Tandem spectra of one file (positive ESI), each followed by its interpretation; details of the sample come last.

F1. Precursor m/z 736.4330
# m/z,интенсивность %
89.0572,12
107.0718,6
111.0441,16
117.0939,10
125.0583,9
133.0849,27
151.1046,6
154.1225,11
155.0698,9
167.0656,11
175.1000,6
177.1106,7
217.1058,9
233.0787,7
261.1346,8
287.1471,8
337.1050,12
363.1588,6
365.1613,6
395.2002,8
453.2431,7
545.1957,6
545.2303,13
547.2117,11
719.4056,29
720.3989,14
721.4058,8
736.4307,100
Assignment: Neutral losses: NH3 to 719.4056. Small ions: 154.1225 C9H16NO+, 111.0441 C6H7O2+. No formula scored well. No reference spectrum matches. RT 3.2 min.

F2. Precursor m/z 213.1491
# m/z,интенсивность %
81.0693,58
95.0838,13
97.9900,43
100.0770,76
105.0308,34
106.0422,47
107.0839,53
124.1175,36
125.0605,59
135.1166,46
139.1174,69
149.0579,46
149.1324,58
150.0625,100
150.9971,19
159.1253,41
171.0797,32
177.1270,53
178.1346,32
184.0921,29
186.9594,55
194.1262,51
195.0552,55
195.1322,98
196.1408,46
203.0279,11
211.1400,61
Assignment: Neutral losses: 2 H2O to 177.1270, CH2O2 + H2O to 149.1324. Small ions: 149.1324 C11H17+, 135.1166 C10H15+, 81.0693 C6H9+. No formula scored well. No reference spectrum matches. RT 4.6 min.

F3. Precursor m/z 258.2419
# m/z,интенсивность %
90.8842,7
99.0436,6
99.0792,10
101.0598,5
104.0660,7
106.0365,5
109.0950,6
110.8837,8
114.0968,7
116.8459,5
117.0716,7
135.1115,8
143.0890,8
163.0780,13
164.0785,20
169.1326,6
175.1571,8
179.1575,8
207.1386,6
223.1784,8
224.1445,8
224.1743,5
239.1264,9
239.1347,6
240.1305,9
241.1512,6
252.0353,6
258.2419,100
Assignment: Small ions: 101.0598 C5H9O2+. No formula scored well. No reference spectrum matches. RT 4.6 min.

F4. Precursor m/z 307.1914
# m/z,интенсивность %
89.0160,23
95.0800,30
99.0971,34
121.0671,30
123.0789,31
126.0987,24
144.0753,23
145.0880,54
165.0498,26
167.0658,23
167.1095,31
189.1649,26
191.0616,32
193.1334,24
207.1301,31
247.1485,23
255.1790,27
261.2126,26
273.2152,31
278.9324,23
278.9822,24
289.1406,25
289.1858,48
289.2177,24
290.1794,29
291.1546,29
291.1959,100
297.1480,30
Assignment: Tentative composition C18H27O4+. This scan alone may not settle the call. Some main peaks are unassigned, so the spectrum may be mixed. RT 4.8 min.

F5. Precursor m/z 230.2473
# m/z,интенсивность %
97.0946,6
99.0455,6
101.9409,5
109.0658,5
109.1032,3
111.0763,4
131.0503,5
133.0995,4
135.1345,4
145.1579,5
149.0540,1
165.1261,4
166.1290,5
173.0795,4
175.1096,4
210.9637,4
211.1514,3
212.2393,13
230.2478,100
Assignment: Tentative composition C14H32NO+. This scan alone may not settle the call. RT 5.3 min.

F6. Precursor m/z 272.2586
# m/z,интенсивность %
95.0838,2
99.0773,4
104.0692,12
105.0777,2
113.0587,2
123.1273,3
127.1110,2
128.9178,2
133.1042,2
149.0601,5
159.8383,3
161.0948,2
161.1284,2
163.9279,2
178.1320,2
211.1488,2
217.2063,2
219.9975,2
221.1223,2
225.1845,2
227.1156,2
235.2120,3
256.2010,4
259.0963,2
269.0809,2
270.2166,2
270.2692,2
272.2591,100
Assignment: Tentative composition C16H34NO2+. RT 5.6 min.

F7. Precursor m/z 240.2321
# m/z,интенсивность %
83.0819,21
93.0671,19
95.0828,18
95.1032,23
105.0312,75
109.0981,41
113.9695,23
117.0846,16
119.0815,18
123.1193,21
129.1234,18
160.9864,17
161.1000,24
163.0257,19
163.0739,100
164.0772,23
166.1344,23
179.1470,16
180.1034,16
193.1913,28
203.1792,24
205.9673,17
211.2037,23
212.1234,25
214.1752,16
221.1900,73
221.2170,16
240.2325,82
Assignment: Tentative composition C15H30NO+. Some main peaks are unassigned, so the spectrum may be mixed. RT 5.7 min.

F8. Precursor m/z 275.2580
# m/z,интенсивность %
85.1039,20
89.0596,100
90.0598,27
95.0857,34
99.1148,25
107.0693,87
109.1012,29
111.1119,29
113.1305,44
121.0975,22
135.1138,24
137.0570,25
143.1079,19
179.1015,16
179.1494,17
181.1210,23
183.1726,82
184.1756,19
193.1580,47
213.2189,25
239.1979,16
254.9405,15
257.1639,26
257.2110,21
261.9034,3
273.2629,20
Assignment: Tentative composition C16H35O3+. Some main peaks are unassigned, so the spectrum may be mixed. RT 5.9 min.

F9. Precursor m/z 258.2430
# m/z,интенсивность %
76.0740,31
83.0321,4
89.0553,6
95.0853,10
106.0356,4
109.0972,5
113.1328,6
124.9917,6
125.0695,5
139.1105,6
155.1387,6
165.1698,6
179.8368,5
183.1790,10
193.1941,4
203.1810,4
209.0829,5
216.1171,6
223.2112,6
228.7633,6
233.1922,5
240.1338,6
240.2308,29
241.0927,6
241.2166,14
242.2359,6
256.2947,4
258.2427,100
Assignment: C15H32NO2+; most likely C15H31NO2 as [M+H]+. No structure assigned. RT 6.1 min.

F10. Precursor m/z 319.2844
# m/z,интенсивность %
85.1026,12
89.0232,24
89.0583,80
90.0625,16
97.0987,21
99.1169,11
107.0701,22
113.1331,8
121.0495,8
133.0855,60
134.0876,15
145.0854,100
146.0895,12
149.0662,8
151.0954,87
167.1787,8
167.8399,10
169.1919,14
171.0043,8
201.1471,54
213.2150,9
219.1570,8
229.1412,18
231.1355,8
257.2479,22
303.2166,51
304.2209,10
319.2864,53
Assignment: Small ions: 107.0701 C4H11O3+, 99.1169 C7H15+, 89.0232 C3H5O3+. No formula scored well. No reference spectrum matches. RT 6.8 min.

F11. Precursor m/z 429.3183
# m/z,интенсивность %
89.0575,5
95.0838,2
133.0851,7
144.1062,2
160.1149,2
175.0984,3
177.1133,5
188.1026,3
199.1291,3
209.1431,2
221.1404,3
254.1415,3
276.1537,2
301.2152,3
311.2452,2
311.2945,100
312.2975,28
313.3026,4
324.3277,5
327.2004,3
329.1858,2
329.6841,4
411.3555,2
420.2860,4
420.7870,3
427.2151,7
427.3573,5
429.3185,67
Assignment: [M+Na]+ of C22H46O6; a weak lead is Laureth-5, CCCCCCCCCCCCOCCOCCOCCOCCOCCO or something close to it. Another ion of the same compound would help confirm this. RT 6.8 min.
Assigned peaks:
- 311.2945: C20H39O2+
- 429.3185: precursor

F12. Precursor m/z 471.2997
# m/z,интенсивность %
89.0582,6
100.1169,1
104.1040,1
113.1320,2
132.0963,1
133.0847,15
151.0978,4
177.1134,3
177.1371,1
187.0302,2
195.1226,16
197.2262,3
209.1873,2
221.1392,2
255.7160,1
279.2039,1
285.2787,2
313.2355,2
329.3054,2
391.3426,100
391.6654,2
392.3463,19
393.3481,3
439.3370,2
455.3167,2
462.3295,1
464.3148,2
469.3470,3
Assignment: Neutral losses: SO3 to 391.3426. Formula candidates: C22H49O6P2+ (score 0.14, explains 55%). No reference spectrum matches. RT 7.1 min.

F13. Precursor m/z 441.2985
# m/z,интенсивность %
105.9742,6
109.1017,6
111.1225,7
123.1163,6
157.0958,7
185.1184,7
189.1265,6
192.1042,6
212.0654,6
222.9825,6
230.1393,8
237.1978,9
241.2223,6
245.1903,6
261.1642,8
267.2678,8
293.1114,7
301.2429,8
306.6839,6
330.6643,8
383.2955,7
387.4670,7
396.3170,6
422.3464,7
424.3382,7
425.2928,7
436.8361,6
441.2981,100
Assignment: Composition C26H42NaO4+; not identified further. Another ion of the same compound would help confirm this. RT 8.8 min.

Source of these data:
Species: Homo sapiens
Acquired on: maXis
Preparation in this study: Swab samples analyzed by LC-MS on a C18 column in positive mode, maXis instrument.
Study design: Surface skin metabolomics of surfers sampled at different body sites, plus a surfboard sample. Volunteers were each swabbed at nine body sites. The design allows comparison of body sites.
This injection: material: skin swab, foot; method: C18 column, positive mode, maXis
Project: Surferbiome London
Keywords: surferbiome, american gut
